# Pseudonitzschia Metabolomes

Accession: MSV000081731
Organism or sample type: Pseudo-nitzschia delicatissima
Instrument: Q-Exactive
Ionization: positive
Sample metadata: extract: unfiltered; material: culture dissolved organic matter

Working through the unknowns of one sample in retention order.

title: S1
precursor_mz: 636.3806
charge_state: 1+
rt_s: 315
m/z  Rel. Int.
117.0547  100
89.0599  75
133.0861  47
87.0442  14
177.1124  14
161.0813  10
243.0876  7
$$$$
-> Likely COC(=O)COCCOCCOCCOCCOCCOCCOCCOCCOCCOCCOCCOCCO (C27H54O15, [M+NH4]+). Likely class: Carboxylic acids and derivatives.
Candidates for C27H54O15 [M+NH4]+, with the chance of each: COC(=O)COCCOCCOCCOCCOCCOCCOCCOCCOCCOCCOCCOCCO 0.73 | O=C(O)CCOCCOCCOCCOCCOCCOCCOCCOCCOCCOCCOCCOCCO 0.06 | not listed 0.21
Annotated peaks: 243.0876 = C11H15O6+ | 177.1124 = C8H17O4+ from *CCOCCOCCOCCO | 161.0813 = C7H13O4+ | 133.0861 = C6H13O3+ from *CCOCCOCCO | 117.0547 = C5H9O3+ | 89.0599 = C4H9O2+ from *CCOCCO | 87.0442 = C4H7O2+

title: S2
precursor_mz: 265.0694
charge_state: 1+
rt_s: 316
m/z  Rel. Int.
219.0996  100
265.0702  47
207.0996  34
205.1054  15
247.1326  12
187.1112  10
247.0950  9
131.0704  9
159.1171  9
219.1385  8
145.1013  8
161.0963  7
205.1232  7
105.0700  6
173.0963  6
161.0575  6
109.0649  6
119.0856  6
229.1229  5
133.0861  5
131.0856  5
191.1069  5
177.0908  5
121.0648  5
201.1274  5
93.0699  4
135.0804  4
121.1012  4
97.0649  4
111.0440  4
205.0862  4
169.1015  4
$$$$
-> The ion is C12H10N4NaO2+. This ion alone may not settle the call.

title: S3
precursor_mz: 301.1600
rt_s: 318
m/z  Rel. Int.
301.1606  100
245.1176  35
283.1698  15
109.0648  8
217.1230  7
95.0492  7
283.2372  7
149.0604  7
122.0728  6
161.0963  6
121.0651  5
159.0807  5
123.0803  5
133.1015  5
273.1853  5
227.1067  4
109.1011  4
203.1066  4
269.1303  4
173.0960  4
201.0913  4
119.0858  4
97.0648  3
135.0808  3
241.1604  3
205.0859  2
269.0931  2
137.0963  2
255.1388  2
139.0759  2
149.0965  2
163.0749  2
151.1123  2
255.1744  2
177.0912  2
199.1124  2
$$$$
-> Low-mass fragments fit 151.1123 C10H15O+, 149.0965 C10H13O+, 139.0759 C8H11O2+, 137.0963 C9H13O+, 135.0808 C9H11O+, 133.1015 C10H13+, 123.0803 C8H11O+, 121.0651 C8H9O+, 119.0858 C9H11+, 109.1011 C8H13+, 109.0648 C7H9O+, 97.0648 C6H9O+, 95.0492 C6H7O+. No formula scored well. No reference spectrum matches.

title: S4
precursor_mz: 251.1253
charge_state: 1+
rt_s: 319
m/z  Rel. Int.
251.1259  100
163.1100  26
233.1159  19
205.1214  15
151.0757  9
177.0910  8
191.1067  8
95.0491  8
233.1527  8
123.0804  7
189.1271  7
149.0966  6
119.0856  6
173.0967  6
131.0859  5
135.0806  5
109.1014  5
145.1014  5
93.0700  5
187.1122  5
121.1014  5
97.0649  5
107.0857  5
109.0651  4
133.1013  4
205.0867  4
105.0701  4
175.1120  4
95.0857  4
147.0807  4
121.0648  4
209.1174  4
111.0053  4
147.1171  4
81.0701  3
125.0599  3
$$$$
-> C12H20NaO4+; most likely C12H20O4 as [M+Na]+. No structure assigned.
Annotated peaks: 251.1259 = precursor | 233.1159 = C12H18NaO3+ loss of H2O | 209.1174 = C12H17O3+ loss of H3NaO | 191.1067 = C12H15O2+ loss of H5NaO2 | 177.0910 = C11H13O2+ loss of CH7NaO2 | 175.1120 = C12H15O+ loss of H5NaO3 | 173.0967 = C12H13O+ loss of H7NaO3 | 163.1100 = C9H16NaO+ loss of C3H4O3 | 151.0757 = C9H11O2+ | 149.0966 = C10H13O+ | 147.1171 = C11H15+ | 147.0807 = C10H11O+ | 145.1014 = C11H13+ | 135.0806 = C9H11O+ | 133.1013 = C10H13+ | 131.0859 = C10H11+ | 125.0599 = C7H9O2+ | 123.0804 = C8H11O+ | 121.1014 = C9H13+ | 121.0648 = C8H9O+ | 119.0856 = C9H11+ | 111.0053 = C3H4NaO3+ | 109.1014 = C8H13+ | 109.0651 = C7H9O+ | 107.0857 = C8H11+ | 105.0701 = C8H9+ | 97.0649 = C6H9O+ | 95.0857 = C7H11+ | 95.0491 = C6H7O+ | 93.0700 = C7H9+ | 81.0701 = C6H9+

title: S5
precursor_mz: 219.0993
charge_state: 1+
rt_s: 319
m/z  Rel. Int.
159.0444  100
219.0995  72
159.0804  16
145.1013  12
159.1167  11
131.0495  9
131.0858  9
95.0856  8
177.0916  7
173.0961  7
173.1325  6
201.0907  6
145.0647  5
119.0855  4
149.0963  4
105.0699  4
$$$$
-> The ion is C11H16NaO3+. This ion alone may not settle the call.

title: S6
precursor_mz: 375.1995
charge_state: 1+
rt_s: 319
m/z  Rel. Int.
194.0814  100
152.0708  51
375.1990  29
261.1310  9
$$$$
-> The ion is C16H32NaO8+. This scan alone may not settle the call. Some main peaks are unassigned, so the spectrum may be mixed.

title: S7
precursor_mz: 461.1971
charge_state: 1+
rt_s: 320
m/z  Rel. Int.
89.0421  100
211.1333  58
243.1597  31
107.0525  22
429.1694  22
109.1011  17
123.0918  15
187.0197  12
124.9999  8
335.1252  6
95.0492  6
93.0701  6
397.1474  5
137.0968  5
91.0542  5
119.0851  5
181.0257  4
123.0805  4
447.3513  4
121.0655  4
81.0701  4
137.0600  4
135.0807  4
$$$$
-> Low-mass fragments fit 123.0918 C7H11N2+, 109.1011 C8H13+, 95.0492 C6H7O+, 93.0701 C7H9+. No formula scored well. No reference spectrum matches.

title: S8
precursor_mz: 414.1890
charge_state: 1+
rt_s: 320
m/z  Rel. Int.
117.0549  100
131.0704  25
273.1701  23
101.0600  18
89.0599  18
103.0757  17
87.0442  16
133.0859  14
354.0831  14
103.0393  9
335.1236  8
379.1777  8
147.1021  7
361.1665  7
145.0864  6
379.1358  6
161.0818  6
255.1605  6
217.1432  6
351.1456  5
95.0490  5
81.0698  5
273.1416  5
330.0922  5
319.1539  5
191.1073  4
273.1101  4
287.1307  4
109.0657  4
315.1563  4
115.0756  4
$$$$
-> Ion formula probably C21H29NNaO6+. This ion alone may not settle the call.
Annotated peaks: 319.1539 = C18H23O5+ loss of C3H6NNaO | 315.1563 = C17H24NaO4+ loss of C4H5NO2 | 273.1701 = C14H25O5+ | 273.1101 = C14H18NaO4+ | 217.1432 = C11H21O4+ | 191.1073 = C12H15O2+ | 161.0818 = C7H13O4+ | 147.1021 = C7H15O3+ | 145.0864 = C7H13O3+ | 131.0704 = C6H11O3+ | 117.0549 = C5H9O3+ | 115.0756 = C6H11O2+ | 109.0657 = C7H9O+ | 103.0757 = C5H11O2+ | 103.0393 = C4H7O3+ | 101.0600 = C5H9O2+ | 95.0490 = C6H7O+ | 87.0442 = C4H7O2+ | 81.0698 = C6H9+

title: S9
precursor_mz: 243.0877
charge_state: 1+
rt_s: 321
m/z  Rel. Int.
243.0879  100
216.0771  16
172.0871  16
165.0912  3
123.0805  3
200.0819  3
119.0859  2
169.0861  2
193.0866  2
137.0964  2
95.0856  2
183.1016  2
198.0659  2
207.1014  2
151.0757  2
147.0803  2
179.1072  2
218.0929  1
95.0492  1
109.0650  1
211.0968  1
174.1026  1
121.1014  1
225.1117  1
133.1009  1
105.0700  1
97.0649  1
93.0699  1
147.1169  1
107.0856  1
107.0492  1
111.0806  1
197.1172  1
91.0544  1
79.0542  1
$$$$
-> [M+H]+ of C12H10N4O2; probably lumichrome, Cc1cc2nc3[nH]c(=O)[nH]c(=O)c3nc2cc1C or a near isomer. Likely class: Pteridines and derivatives.
Annotated peaks: 243.0879 = precursor | 216.0771 = C11H10N3O2+ loss of HCN | 200.0819 = C11H10N3O+ loss of HNCO | 198.0659 = C11H8N3O+ loss of CH3NO | 172.0871 = C10H10N3+ loss of C2HNO2 | 147.0803 = C10H11O+ loss of C2N4O | 119.0859 = C9H11+ | 107.0492 = C7H7O+ | 105.0700 = C8H9+ | 95.0492 = C6H7O+ | 91.0544 = C7H7+ | 79.0542 = C6H7+

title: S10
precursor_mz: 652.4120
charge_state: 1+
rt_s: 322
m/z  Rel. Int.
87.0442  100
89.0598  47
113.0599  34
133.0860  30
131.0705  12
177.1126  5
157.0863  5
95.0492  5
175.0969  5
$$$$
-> Tentatively HO-PEG14-OH, OCCOCCOCCOCCOCCOCCOCCOCCOCCOCCOCCOCCOCCOCCO (C28H58O15, [M+NH4]+). Likely class: Organooxygen compounds.
Candidates for C28H58O15 [M+NH4]+, with the chance of each: HO-PEG14-OH, OCCOCCOCCOCCOCCOCCOCCOCCOCCOCCOCCOCCOCCOCCO 0.69 | not listed 0.31
Annotated peaks: 177.1126 = C8H17O4+ | 175.0969 = C8H15O4+ | 157.0863 = C8H13O3+ | 133.0860 = C6H13O3+ | 131.0705 = C6H11O3+ | 113.0599 = C6H9O2+ | 95.0492 = C6H7O+ | 89.0598 = C4H9O2+ | 87.0442 = C4H7O2+

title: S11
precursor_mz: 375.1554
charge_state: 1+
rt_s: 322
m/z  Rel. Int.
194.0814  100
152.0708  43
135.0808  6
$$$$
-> Ranked ion formulas (unconfirmed): C19H23N2O6+ 0.68. If right, neutral C19H22N2O6, [M+H]+. Assuming C19H23N2O6+: main product ions: 194.0814 C10H12NO3+, 152.0708 C8H10NO2+, 135.0808 C9H11O+. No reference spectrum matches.

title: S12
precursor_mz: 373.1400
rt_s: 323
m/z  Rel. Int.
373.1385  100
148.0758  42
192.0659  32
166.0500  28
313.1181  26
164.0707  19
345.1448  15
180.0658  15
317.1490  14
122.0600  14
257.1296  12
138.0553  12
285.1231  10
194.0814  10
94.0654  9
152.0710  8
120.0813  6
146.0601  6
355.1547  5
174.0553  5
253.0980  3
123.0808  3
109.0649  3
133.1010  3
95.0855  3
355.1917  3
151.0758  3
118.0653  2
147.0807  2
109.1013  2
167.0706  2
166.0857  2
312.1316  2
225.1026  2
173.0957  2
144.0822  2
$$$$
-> Ion formula probably C19H21N2O6+.
Annotated peaks: 373.1385 = precursor | 345.1448 = C18H21N2O5+ loss of CO | 317.1490 = C17H21N2O4+ loss of C2O2 | 313.1181 = C17H17N2O4+ loss of C2H4O2 | 285.1231 = C16H17N2O3+ loss of C3H4O3 | 257.1296 = C15H17N2O2+ | 253.0980 = C15H13N2O2+ | 225.1026 = C14H13N2O+ | 194.0814 = C10H12NO3+ | 192.0659 = C10H10NO3+ | 180.0658 = C9H10NO3+ | 174.0553 = C10H8NO2+ | 173.0957 = C12H13O+ | 167.0706 = C9H11O3+ | 166.0857 = C9H12NO2+ | 166.0500 = C8H8NO3+ | 164.0707 = C9H10NO2+ | 152.0710 = C8H10NO2+ | 151.0758 = C9H11O2+ | 148.0758 = C9H10NO+ | 147.0807 = C10H11O+ | 146.0601 = C9H8NO+ | 138.0553 = C7H8NO2+ | 133.1010 = C10H13+ | 123.0808 = C8H11O+ | 122.0600 = C7H8NO+ | 120.0813 = C8H10N+ | 118.0653 = C8H8N+ | 109.1013 = C8H13+ | 109.0649 = C7H9O+ | 95.0855 = C7H11+ | 94.0654 = C6H8N+

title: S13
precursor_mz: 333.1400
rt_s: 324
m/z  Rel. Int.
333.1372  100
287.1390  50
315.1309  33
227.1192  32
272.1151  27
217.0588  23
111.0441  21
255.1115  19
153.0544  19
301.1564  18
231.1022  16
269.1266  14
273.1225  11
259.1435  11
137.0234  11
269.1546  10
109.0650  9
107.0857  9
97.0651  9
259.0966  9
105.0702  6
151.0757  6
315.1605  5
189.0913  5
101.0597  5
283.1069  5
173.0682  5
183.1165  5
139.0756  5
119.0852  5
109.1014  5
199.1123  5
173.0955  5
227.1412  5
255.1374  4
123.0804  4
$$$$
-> Likely calcium adduct ion: CaC12H27N3O3S+.

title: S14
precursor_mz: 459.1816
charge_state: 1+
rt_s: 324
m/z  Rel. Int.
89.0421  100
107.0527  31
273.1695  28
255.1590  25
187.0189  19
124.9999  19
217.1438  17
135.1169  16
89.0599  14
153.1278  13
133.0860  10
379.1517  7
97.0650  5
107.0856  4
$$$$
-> Low-mass fragments fit 153.1278 C10H17O+, 135.1169 C10H15+, 133.0860 C6H13O3+, 89.0599 C4H9O2+. Ranked ion formulas (unconfirmed): C23H32NaO6S+ 0.39. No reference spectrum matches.

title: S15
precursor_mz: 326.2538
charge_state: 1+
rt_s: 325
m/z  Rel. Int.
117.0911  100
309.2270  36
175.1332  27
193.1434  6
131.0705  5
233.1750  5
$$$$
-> Tentatively PPG (5), CC(O)COC(C)COC(C)COC(C)COC(C)CO or a related isomer (C15H32O6, [M+NH4]+). Likely class: Organooxygen compounds.
Candidates for C15H32O6 [M+NH4]+, with the chance of each: PPG (5), CC(O)COC(C)COC(C)COC(C)COC(C)CO 0.33 | OCCCOCCCOCCCOCCCOCCCO 0.22 | CC(O)COCC(C)OCC(C)OCC(C)OCC(C)O (in silico) 0.06 | CC(O)COC(C)COCC(C)OCC(C)OCC(C)O 0.04 | CC(O)COCC(C)OC(C)COCC(C)OC(C)CO 0.03 | not listed 0.32
Annotated peaks: 309.2270 = C15H33O6+ loss of NH3 | 233.1750 = C12H25O4+ loss of C3H11NO2 | 193.1434 = C9H21O4+ | 175.1332 = C9H19O3+ | 131.0705 = C6H11O3+ | 117.0911 = C6H13O2+
